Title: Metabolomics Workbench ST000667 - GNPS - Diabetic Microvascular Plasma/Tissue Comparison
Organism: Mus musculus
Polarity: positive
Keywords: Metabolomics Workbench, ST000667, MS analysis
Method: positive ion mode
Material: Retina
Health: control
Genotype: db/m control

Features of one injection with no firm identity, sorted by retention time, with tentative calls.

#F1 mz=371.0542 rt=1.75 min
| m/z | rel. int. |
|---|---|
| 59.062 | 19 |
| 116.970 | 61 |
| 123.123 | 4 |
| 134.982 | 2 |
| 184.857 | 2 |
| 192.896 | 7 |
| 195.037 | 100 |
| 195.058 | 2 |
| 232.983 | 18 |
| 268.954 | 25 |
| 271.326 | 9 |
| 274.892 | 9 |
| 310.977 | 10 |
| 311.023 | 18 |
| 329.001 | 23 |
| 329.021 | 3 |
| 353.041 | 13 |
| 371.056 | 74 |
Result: Reads as metal adduct ion. (p = 0.78)

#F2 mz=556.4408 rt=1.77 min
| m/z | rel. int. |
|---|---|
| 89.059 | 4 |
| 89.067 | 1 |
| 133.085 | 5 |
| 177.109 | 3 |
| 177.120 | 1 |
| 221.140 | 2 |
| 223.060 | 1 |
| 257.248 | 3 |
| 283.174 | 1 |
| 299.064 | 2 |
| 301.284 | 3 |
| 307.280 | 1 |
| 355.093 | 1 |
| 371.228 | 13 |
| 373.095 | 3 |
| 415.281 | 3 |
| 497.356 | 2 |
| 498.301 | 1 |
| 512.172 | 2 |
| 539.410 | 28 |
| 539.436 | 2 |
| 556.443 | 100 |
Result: The ion is C28H62NO9+. A better scan would help confirm this.

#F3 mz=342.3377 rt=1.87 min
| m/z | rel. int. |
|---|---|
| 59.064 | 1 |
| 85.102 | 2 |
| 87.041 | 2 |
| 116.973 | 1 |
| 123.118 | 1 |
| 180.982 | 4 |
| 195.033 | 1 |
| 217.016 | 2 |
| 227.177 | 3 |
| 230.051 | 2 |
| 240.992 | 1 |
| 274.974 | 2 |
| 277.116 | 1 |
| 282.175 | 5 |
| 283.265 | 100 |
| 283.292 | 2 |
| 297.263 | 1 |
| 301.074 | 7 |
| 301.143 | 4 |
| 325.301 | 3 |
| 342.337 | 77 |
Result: Best ion formula, uncertain: C21H44NO2+. A better scan would help confirm this. (p = 0.70).
Assigned peaks: 342.337: C21H44NO2+ precursor; 283.265: C18H35O2+ loss of C3H9N
